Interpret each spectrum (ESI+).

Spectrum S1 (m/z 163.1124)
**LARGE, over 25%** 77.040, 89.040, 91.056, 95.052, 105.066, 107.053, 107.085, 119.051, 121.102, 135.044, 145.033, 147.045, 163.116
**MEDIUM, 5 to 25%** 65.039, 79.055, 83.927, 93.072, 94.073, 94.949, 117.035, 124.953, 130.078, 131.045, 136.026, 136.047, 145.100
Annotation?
Losses from the precursor: C2H2O to 121.102. By mass alone: 121.102 C9H13+, 89.040 C7H5+, 79.055 C6H7+, 77.040 C6H5+, 65.039 C5H5+.

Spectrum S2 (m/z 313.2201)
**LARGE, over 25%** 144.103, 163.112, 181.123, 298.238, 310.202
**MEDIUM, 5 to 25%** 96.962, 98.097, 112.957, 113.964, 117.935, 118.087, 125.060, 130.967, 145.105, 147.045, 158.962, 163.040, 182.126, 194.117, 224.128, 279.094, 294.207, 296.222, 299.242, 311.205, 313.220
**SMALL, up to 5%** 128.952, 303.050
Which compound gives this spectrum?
Ion formula probably C17H30NO4+. The selected precursor is its M+1 isotope peak.

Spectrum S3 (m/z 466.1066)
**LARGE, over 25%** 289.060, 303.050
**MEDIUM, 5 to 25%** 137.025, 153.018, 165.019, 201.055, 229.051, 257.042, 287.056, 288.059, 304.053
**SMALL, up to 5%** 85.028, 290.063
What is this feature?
Ion formula C21H21O12+; adduct and structure open. Likely class: Flavonoids. The selected precursor is its M+1 isotope peak.

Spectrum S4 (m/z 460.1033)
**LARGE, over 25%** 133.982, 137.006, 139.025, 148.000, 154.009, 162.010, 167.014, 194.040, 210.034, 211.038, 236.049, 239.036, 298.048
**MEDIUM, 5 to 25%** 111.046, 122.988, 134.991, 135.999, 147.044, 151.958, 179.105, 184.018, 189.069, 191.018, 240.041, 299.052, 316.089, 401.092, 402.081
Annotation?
Ranked ion formulas (unconfirmed): C17H22N3O10S+ 0.16. Losses from the precursor: C12H20O10 to 135.999.

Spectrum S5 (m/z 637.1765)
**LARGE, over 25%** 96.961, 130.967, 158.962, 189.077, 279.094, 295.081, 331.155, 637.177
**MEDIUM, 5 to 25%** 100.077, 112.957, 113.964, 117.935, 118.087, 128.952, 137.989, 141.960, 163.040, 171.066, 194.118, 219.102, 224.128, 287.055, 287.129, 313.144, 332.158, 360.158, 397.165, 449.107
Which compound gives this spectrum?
Ion formula probably C29H33O16+.

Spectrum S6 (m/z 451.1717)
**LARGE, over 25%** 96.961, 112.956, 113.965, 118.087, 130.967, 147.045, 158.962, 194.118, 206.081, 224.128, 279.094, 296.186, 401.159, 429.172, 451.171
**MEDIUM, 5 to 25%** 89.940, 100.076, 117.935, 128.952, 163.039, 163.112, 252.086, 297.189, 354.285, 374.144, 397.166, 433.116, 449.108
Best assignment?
By mass alone: 118.087 C5H12NO2+.

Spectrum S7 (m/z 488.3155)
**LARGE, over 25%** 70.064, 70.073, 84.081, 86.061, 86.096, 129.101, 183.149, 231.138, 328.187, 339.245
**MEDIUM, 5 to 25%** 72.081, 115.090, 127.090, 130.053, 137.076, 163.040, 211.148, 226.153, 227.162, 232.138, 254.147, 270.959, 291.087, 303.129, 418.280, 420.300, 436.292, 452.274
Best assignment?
By mass alone: 86.061 C4H8NO+, 84.081 C5H10N+, 72.081 C4H10N+. Commonly read as 84.081 (lysine or pipecolate immonium), though other structures fit.

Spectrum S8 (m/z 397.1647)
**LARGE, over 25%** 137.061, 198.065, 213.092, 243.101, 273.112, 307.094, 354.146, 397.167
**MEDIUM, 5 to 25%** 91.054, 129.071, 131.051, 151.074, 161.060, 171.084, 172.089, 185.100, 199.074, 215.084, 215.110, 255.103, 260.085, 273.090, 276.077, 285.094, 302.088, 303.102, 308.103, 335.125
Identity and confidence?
Ion formula probably C23H25O6+.
Annotated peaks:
397.167 = C23H25O6+ (precursor)
354.146 = C21H22O5+•
303.102 = C20H15O3+ loss of C3H10O3
285.094 = C20H13O2+ loss of C3H12O4
273.112 = C16H17O4+ loss of C7H8O2
260.085 = C18H12O2+•
255.103 = C16H15O3+ loss of C7H10O3
213.092 = C14H13O2+ loss of C9H12O4
172.089 = C12H12O+•
161.060 = C10H9O2+
137.061 = C8H9O2+
129.071 = C10H9+
91.054 = C7H7+

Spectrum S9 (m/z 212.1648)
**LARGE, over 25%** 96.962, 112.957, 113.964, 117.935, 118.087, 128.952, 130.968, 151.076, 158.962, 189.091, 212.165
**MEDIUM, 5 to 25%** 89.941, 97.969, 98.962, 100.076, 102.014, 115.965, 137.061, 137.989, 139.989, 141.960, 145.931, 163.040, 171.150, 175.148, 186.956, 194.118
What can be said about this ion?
Ion formula probably C12H22NO2+. A better scan would help confirm this. Some main peaks are unassigned, so the spectrum may be mixed.

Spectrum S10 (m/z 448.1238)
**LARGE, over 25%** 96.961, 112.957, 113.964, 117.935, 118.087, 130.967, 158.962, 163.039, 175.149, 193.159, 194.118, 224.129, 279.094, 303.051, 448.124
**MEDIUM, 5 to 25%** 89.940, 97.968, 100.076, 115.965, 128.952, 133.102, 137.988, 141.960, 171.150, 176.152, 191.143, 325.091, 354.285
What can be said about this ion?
Ion formula C21H22NO10+; adduct and structure open. A better scan would help confirm this. Some main peaks are unassigned, so the spectrum may be mixed.

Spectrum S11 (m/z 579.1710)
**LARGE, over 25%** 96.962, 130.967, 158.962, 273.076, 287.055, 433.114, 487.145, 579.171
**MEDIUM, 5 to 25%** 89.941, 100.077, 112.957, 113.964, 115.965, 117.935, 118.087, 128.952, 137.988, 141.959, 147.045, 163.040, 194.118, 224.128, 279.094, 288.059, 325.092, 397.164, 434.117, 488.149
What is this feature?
Ion formula C27H31O14+; adduct and structure open. A better scan would help confirm this.

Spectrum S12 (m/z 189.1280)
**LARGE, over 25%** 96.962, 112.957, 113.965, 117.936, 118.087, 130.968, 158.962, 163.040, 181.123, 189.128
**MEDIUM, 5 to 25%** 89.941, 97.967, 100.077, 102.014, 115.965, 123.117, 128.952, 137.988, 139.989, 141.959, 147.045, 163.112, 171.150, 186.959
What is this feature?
Ion formula C13H17O+; adduct and structure open. A better scan would help confirm this. Some main peaks are unassigned, so the spectrum may be mixed.

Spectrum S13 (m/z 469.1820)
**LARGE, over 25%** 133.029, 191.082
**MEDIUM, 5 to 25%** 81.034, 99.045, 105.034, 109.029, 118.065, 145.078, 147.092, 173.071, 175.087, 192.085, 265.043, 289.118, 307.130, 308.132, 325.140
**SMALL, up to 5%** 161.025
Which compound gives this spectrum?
Ranked ion formulas (unconfirmed): C21H29N2O10+ 0.57; C22H33N2O5S2+ 0.16. If right, neutral C21H28N2O10, [M+H]+. Under C21H29N2O10+: main product ions: 325.140 C15H21N2O6+, 307.130 C15H19N2O5+, 191.082 C10H11N2O2+, 175.087 C10H11N2O+, 173.071 C10H9N2O+, 161.025 C9H5O3+, 147.092 C9H11N2+, 145.078 C9H9N2+, 133.029 C8H5O2+, 118.065 C8H8N+, 109.029 C6H5O2+, 105.034 C7H5O+, 99.045 C5H7O2+, 81.034 C5H5O+. Losses from the precursor: C6H10O5 to 307.130.

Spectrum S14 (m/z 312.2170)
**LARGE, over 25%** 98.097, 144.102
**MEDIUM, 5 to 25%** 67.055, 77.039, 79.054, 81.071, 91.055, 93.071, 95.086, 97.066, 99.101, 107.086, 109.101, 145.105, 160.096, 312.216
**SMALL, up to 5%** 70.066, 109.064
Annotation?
Ion C17H30NO4+, likely [M+H]+ of C17H29NO4; structure open.
Annotated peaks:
312.216 = C17H30NO4+ (precursor)
144.102 = C7H14NO2+ loss of C10H16O2
109.101 = C8H13+
109.064 = C7H9O+
107.086 = C8H11+
98.097 = C6H12N+
97.066 = C6H9O+
95.086 = C7H11+
93.071 = C7H9+
91.055 = C7H7+
81.071 = C6H9+
79.054 = C6H7+
77.039 = C6H5+
70.066 = C4H8N+
67.055 = C5H7+

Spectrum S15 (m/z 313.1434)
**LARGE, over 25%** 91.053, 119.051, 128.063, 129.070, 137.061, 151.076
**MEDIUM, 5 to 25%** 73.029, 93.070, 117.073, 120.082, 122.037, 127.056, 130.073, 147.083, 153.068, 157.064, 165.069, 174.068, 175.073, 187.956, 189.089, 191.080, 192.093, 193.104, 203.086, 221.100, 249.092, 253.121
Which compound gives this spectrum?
By mass alone: 127.056 C10H7+, 120.082 C8H10N+, 73.029 C3H5O2+.

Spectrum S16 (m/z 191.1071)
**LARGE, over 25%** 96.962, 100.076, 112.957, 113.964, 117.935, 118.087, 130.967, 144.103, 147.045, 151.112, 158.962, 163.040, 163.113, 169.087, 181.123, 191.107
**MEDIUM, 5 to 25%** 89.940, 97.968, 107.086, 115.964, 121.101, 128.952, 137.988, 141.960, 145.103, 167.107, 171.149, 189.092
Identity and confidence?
Losses from the precursor: CO to 163.113, CH2O2 to 145.103. By mass alone: 145.103 C11H13+, 121.101 C9H13+, 107.086 C8H11+.

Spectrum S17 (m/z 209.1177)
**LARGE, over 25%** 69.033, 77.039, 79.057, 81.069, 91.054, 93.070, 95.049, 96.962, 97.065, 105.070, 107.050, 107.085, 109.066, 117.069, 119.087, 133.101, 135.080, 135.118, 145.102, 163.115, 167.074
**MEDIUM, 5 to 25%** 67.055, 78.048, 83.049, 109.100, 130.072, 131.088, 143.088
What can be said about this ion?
Losses from the precursor: CH2O2 + H2O to 145.102, C2H2O3 to 135.118. By mass alone: 145.102 C11H13+, 135.118 C10H15+, 119.087 C9H11+, 109.066 C7H9O+, 105.070 C8H9+, 93.070 C7H9+, 77.039 C6H5+, 67.055 C5H7+.

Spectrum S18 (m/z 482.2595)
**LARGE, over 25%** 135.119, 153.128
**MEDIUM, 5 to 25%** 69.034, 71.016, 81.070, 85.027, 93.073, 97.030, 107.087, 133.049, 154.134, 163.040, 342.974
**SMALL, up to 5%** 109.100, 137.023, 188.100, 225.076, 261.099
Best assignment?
By mass alone: 107.087 C8H11+, 81.070 C6H9+.

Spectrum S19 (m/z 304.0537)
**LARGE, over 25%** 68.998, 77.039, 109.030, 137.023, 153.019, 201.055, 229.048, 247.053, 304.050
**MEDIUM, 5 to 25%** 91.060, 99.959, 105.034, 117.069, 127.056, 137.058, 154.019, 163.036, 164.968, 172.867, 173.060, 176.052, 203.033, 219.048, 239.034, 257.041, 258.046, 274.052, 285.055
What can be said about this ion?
Ranked ion formulas (unconfirmed): C11H9F3N3O4+ 0.13. Losses from the precursor: C2H8NO4P to 163.036. By mass alone: 109.030 C6H5O2+, 77.039 C6H5+.
